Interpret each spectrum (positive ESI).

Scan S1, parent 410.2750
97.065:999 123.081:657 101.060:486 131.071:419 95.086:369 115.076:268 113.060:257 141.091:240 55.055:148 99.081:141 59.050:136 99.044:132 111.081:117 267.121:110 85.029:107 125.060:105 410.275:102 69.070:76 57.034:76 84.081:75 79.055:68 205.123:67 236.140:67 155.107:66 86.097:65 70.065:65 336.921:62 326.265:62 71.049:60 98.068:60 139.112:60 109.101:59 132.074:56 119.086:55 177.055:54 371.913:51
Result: Likely formula C19H36O8 ([M+NH4]+, ion C19H40NO8+). Estimated probability 0.79. Eluted at 2.8 min.
Assigned peaks: 55.055 = C4H7+; 57.034 = C3H5O+; 59.050 = C3H7O+; 69.070 = C5H9+; 71.049 = C4H7O+; 79.055 = C6H7+; 85.029 = C4H5O2+; 95.086 = C7H11+; 97.065 = C6H9O+; 99.044 = C5H7O2+; 99.081 = C6H11O+; 101.060 = C5H9O2+; 109.101 = C8H13+; 111.081 = C7H11O+; 113.060 = C6H9O2+; 115.076 = C6H11O2+; 119.086 = C9H11+; 123.081 = C8H11O+; 125.060 = C7H9O2+; 131.071 = C6H11O3+; 139.112 = C9H15O+; 141.091 = C8H13O2+; 155.107 = C9H15O2+; 177.055 = C10H9O3+; 205.123 = C13H17O2+; 410.275 = C19H40NO8+ precursor

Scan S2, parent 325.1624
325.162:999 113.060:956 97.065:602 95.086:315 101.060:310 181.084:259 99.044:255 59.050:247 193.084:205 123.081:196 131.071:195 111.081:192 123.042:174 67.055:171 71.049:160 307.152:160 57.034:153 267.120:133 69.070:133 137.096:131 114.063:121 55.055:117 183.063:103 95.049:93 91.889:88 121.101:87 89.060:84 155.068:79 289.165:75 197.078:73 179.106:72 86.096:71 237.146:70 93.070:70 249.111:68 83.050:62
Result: Tentative composition C15H26NaO6+. This scan alone may not settle the call. Estimated probability 0.80. Eluted at 2.8 min.
Assigned peaks: 55.055 = C4H7+; 57.034 = C3H5O+; 59.050 = C3H7O+; 67.055 = C5H7+; 69.070 = C5H9+; 71.049 = C4H7O+; 83.050 = C5H7O+; 89.060 = C4H9O2+; 93.070 = C7H9+; 95.049 = C6H7O+; 95.086 = C7H11+; 97.065 = C6H9O+; 99.044 = C5H7O2+; 101.060 = C5H9O2+; 111.081 = C7H11O+; 113.060 = C6H9O2+; 121.101 = C9H13+; 123.042 = C5H8NaO2+; 123.081 = C8H11O+; 131.071 = C6H11O3+; 137.096 = C9H13O+; 155.068 = C6H12NaO3+; 181.084 = C8H14NaO3+; 183.063 = C7H12NaO4+; 193.084 = C9H14NaO3+; 197.078 = C8H14NaO4+; 237.146 = C12H22NaO3+; 249.111 = C12H18NaO4+; 267.120 = C12H20NaO5+; 289.165 = C14H25O6+; 307.152 = C15H24NaO5+; 325.162 = C15H26NaO6+ precursor

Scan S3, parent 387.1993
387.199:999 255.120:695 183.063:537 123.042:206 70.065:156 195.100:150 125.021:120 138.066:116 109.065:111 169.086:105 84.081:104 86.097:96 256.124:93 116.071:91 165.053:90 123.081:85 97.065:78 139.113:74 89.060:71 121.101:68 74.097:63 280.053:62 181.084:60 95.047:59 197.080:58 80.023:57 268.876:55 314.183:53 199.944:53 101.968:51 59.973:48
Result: Low-mass fragments fit 138.066 C6H8N3O+, 123.081 C8H11O+, 121.101 C9H13+, 116.071 C5H10NO2+, 109.065 C7H9O+, 97.065 C6H9O+, 89.060 C4H9O2+, 86.097 C5H12N+, 84.081 C5H10N+, 74.097 C4H12N+, 70.065 C4H8N+. Possible markers: 70.065 (proline immonium). No confident formula. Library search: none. Eluted at 2.8 min.

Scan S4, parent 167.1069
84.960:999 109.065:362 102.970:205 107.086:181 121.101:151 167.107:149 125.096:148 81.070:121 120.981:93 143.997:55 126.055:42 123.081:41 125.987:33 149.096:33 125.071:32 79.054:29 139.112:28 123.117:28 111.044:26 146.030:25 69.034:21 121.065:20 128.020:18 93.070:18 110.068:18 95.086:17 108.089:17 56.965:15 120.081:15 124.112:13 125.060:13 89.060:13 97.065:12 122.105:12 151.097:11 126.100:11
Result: Likely formula C10H14O2 ([M+H]+, ion C10H15O2+). Eluted at 2.8 min.

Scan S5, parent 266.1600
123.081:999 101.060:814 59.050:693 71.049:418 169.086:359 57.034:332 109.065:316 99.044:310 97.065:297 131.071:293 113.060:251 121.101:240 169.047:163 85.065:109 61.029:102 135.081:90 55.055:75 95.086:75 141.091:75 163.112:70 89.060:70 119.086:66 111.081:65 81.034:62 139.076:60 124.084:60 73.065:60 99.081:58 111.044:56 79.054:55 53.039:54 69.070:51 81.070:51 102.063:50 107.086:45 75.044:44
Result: Likely formula C11H20O6 ([M+NH4]+, ion C11H24NO6+). Estimated probability 0.89. Eluted at 2.8 min.
Assigned peaks: 53.039 = C4H5+; 55.055 = C4H7+; 57.034 = C3H5O+; 59.050 = C3H7O+; 61.029 = C2H5O2+; 69.070 = C5H9+; 71.049 = C4H7O+; 73.065 = C4H9O+; 75.044 = C3H7O2+; 79.054 = C6H7+; 81.034 = C5H5O+; 81.070 = C6H9+; 85.065 = C5H9O+; 89.060 = C4H9O2+; 95.086 = C7H11+; 97.065 = C6H9O+; 99.044 = C5H7O2+; 99.081 = C6H11O+; 101.060 = C5H9O2+; 107.086 = C8H11+; 109.065 = C7H9O+; 111.044 = C6H7O2+; 111.081 = C7H11O+; 113.060 = C6H9O2+; 119.086 = C9H11+; 121.101 = C9H13+; 123.081 = C8H11O+; 131.071 = C6H11O3+; 135.081 = C9H11O+; 139.076 = C8H11O2+; 141.091 = C8H13O2+; 169.086 = C9H13O3+

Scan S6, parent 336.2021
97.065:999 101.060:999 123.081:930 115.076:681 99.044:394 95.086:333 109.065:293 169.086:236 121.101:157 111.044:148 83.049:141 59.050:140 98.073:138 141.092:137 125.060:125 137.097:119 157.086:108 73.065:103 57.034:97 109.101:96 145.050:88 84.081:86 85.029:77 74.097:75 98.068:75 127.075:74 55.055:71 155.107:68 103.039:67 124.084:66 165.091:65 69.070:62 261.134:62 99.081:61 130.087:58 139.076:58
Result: Likely formula C15H26O7 ([M+NH4]+, ion C15H30NO7+). Estimated probability 0.88. Eluted at 2.8 min.
Assigned peaks: 55.055 = C4H7+; 57.034 = C3H5O+; 59.050 = C3H7O+; 69.070 = C5H9+; 73.065 = C4H9O+; 83.049 = C5H7O+; 85.029 = C4H5O2+; 95.086 = C7H11+; 97.065 = C6H9O+; 99.044 = C5H7O2+; 99.081 = C6H11O+; 101.060 = C5H9O2+; 103.039 = C4H7O3+; 109.065 = C7H9O+; 109.101 = C8H13+; 111.044 = C6H7O2+; 115.076 = C6H11O2+; 121.101 = C9H13+; 123.081 = C8H11O+; 125.060 = C7H9O2+; 127.075 = C7H11O2+; 137.097 = C9H13O+; 139.076 = C8H11O2+; 141.092 = C8H13O2+; 145.050 = C6H9O4+; 155.107 = C9H15O2+; 157.086 = C8H13O3+; 165.091 = C10H13O2+; 169.086 = C9H13O3+; 261.134 = C12H21O6+

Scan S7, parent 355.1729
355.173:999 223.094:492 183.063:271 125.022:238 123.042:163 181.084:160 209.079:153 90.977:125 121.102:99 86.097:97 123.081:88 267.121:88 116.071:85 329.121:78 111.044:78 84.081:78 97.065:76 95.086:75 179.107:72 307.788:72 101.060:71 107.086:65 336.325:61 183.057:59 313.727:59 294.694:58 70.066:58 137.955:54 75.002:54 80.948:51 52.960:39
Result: Low-mass fragments fit 123.081 C8H11O+, 121.102 C9H13+, 116.071 C5H10NO2+, 111.044 C6H7O2+, 107.086 C8H11+, 101.060 C5H9O2+, 97.065 C6H9O+, 95.086 C7H11+, 86.097 C5H12N+, 84.081 C5H10N+, 70.066 C4H8N+. Possible markers: 86.097 (leucine or isoleucine immonium), 84.081 (lysine or pipecolate immonium). No confident formula. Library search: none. Eluted at 2.8 min.

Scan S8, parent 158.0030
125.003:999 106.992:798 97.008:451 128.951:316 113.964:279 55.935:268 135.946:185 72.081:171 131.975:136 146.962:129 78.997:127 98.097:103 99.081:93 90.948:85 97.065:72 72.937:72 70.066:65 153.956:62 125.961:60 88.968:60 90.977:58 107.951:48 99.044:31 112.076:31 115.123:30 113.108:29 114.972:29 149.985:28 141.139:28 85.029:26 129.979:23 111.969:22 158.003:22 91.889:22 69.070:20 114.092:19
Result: No confident formula. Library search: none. Eluted at 2.8 min.

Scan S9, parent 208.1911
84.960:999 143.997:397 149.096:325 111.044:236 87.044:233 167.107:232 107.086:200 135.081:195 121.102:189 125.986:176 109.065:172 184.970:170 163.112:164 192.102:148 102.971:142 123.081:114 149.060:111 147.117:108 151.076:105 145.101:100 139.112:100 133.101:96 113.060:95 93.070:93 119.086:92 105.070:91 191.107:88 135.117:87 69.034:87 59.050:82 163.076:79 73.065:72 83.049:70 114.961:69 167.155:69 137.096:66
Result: Tentative composition C10H26NO3+. This scan alone may not settle the call. Some main peaks are unassigned, so the spectrum may be mixed. Eluted at 2.8 min.

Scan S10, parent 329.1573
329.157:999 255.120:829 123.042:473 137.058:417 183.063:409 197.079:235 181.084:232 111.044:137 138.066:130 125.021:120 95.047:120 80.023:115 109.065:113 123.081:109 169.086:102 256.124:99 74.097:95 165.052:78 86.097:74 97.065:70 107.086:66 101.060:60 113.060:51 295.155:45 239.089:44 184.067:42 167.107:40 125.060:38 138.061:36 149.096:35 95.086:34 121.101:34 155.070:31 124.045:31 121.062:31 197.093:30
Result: Likely formula C14H26O7 ([M+Na]+, ion C14H26NaO7+). Estimated probability 0.79. Eluted at 2.8 min.
Assigned peaks: 95.047 = C4H8NaO+; 95.086 = C7H11+; 97.065 = C6H9O+; 101.060 = C5H9O2+; 107.086 = C8H11+; 109.065 = C7H9O+; 111.044 = C6H7O2+; 113.060 = C6H9O2+; 121.101 = C9H13+; 123.042 = C5H8NaO2+; 123.081 = C8H11O+; 125.021 = C4H6NaO3+; 125.060 = C7H9O2+; 137.058 = C6H10NaO2+; 149.096 = C10H13O+; 165.052 = C7H10NaO3+; 167.107 = C10H15O2+; 169.086 = C9H13O3+; 181.084 = C8H14NaO3+; 183.063 = C7H12NaO4+; 197.079 = C8H14NaO4+; 239.089 = C10H16NaO5+; 255.120 = C11H20NaO5+; 329.157 = C14H26NaO7+ precursor

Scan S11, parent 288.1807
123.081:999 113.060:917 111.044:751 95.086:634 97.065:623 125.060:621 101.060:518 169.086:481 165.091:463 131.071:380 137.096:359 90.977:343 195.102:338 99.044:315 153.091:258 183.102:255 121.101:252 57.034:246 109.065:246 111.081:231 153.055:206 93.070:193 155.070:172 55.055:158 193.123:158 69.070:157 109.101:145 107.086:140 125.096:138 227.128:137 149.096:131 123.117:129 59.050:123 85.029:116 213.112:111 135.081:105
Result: Likely formula C14H22O5 ([M+NH4]+, ion C14H26NO5+). Estimated probability 0.78. Eluted at 2.9 min.
Assigned peaks: 55.055 = C4H7+; 57.034 = C3H5O+; 59.050 = C3H7O+; 69.070 = C5H9+; 85.029 = C4H5O2+; 93.070 = C7H9+; 95.086 = C7H11+; 97.065 = C6H9O+; 99.044 = C5H7O2+; 101.060 = C5H9O2+; 107.086 = C8H11+; 109.065 = C7H9O+; 109.101 = C8H13+; 111.044 = C6H7O2+; 111.081 = C7H11O+; 113.060 = C6H9O2+; 121.101 = C9H13+; 123.081 = C8H11O+; 123.117 = C9H15+; 125.060 = C7H9O2+; 125.096 = C8H13O+; 131.071 = C6H11O3+; 135.081 = C9H11O+; 137.096 = C9H13O+; 149.096 = C10H13O+; 153.055 = C8H9O3+; 153.091 = C9H13O2+; 155.070 = C8H11O3+; 169.086 = C9H13O3+; 183.102 = C10H15O3+; 193.123 = C12H17O2+; 195.102 = C11H15O3+; 213.112 = C11H17O4+; 227.128 = C12H19O4+

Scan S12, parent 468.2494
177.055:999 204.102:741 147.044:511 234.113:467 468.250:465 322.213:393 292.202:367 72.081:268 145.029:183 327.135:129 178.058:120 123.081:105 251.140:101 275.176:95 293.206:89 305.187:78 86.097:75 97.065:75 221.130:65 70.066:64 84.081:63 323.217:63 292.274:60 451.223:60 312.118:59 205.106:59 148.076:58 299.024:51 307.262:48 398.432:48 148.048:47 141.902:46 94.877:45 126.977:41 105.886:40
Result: Tentatively COc1cc(C=CC(=O)NCCCCNCCCNC(=O)C=Cc2ccc(O)cc2)ccc1O or a related isomer (C26H33N3O5, [M+H]+). Estimated probability 0.52. Eluted at 2.9 min.
Candidates for C26H33N3O5 [M+H]+, with the chance of each: COc1cc(C=CC(=O)NCCCN(CCCCN)C(=O)C=Cc2ccc(O)cc2)ccc1O: 0.22; COc1cc(C=CC(=O)N(CCCCN)CCCNC(=O)C=Cc2ccc(O)cc2)ccc1O: 0.21; COc1cc(C=CC(=O)N(CCCN)CCCCNC(=O)C=Cc2ccc(O)cc2)ccc1O: 0.05; COc1cc(C=CC(=O)NCCCCNCCCNC(=O)C=Cc2ccc(O)cc2)ccc1O: 0.03; other: 0.49
Assigned peaks: 70.066 = C4H8N+; 72.081 = C4H10N+; 84.081 = C5H10N+; 86.097 = C5H12N+; 97.065 = C6H9O+; 123.081 = C8H11O+; 145.029 = C9H5O2+; 147.044 = C9H7O2+; 148.076 = C9H10NO+; 177.055 = C10H9O3+; 204.102 = C12H14NO2+; 221.130 = C12H17N2O2+; 234.113 = C13H16NO3+; 251.140 = C13H19N2O3+; 275.176 = C16H23N2O2+; 292.202 = C16H26N3O2+; 305.187 = C17H25N2O3+; 322.213 = C17H28N3O3+; 327.135 = C18H19N2O4+; 451.223 = C26H31N2O5+; 468.250 = C26H34N3O5+ precursor

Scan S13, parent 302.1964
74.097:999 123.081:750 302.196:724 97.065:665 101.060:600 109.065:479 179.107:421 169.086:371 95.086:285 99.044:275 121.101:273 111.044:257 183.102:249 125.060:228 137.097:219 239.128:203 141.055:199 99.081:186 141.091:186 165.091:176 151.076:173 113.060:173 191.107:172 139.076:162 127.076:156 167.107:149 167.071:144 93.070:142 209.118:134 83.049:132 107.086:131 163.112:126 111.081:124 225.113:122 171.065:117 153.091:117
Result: Composition C15H28NO5+; not identified further. This scan alone may not settle the call. Estimated probability 0.95. Eluted at 2.9 min.
Assigned peaks: 83.049 = C5H7O+; 93.070 = C7H9+; 95.086 = C7H11+; 97.065 = C6H9O+; 99.044 = C5H7O2+; 99.081 = C6H11O+; 101.060 = C5H9O2+; 107.086 = C8H11+; 109.065 = C7H9O+; 111.044 = C6H7O2+; 111.081 = C7H11O+; 113.060 = C6H9O2+; 121.101 = C9H13+; 123.081 = C8H11O+; 125.060 = C7H9O2+; 127.076 = C7H11O2+; 137.097 = C9H13O+; 139.076 = C8H11O2+; 141.055 = C7H9O3+; 141.091 = C8H13O2+; 151.076 = C9H11O2+; 153.091 = C9H13O2+; 163.112 = C11H15O+; 165.091 = C10H13O2+; 167.107 = C10H15O2+; 169.086 = C9H13O3+; 171.065 = C8H11O4+; 183.102 = C10H15O3+; 191.107 = C12H15O2+; 209.118 = C12H17O3+; 225.113 = C12H17O4+; 239.128 = C13H19O4+; 302.196 = C15H28NO5+ precursor

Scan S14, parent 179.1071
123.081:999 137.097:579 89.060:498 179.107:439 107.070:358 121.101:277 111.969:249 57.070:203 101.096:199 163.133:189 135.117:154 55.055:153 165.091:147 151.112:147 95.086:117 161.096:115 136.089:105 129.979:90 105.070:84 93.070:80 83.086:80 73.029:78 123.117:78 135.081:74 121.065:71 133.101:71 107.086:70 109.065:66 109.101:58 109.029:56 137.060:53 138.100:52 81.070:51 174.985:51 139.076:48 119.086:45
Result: Likely formula C11H14O2 ([M+H]+, ion C11H15O2+). Estimated probability 0.75. Eluted at 2.9 min.
Assigned peaks: 55.055 = C4H7+; 57.070 = C4H9+; 73.029 = C3H5O2+; 81.070 = C6H9+; 83.086 = C6H11+; 93.070 = C7H9+; 95.086 = C7H11+; 105.070 = C8H9+; 107.086 = C8H11+; 109.029 = C6H5O2+; 109.065 = C7H9O+; 109.101 = C8H13+; 119.086 = C9H11+; 121.065 = C8H9O+; 121.101 = C9H13+; 123.081 = C8H11O+; 123.117 = C9H15+; 133.101 = C10H13+; 135.081 = C9H11O+; 135.117 = C10H15+; 136.089 = C9H12O+•; 137.060 = C8H9O2+; 137.097 = C9H13O+; 139.076 = C8H11O2+; 151.112 = C10H15O+; 161.096 = C11H13O+; 165.091 = C10H13O2+; 179.107 = C11H15O2+ precursor

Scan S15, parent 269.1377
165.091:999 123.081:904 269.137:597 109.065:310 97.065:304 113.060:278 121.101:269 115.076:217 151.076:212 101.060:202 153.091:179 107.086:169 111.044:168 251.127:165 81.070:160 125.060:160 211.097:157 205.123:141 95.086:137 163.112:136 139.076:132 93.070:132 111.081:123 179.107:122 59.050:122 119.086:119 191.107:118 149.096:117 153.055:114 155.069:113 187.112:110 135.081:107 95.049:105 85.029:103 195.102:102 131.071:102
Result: Neutral losses: H2O to 251.127, CH2O2 + H2O to 205.123, C6H10O4 to 123.081, C6H10O5 to 107.086. Tentative formulas, best first: C14H21O5+ (score 0.86, explains 100%). Under C14H21O5+: assigned ions: 251.127 C14H19O4+, 211.097 C11H15O4+, 205.123 C13H17O2+, 195.102 C11H15O3+, 191.107 C12H15O2+, 187.112 C13H15O+, 179.107 C11H15O2+, 165.091 C10H13O2+, 163.112 C11H15O+, 153.091 C9H13O2+, 153.055 C8H9O3+, 151.076 C9H11O2+, 149.096 C10H13O+, 139.076 C8H11O2+, 135.081 C9H11O+, 131.071 C6H11O3+, 125.060 C7H9O2+, 123.081 C8H11O+, 121.101 C9H13+, 119.086 C9H11+, 115.076 C6H11O2+, 113.060 C6H9O2+, 111.081 C7H11O+, 111.044 C6H7O2+, 109.065 C7H9O+, 107.086 C8H11+, 101.060 C5H9O2+, 97.065 C6H9O+, 95.086 C7H11+, 95.049 C6H7O+, 93.070 C7H9+, 85.029 C4H5O2+, 81.070 C6H9+, 59.050 C3H7O+. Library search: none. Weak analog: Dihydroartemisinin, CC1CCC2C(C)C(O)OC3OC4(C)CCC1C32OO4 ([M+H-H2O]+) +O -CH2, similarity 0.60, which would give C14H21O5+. Eluted at 2.9 min.

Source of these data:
Sample origin: Mus musculus
Instrument: Q Exactive
Sample metadata: treatment: mono-colonized with Paraprevotella clara; material: feces
Project: Mono-Colonized GF Reporter Mice
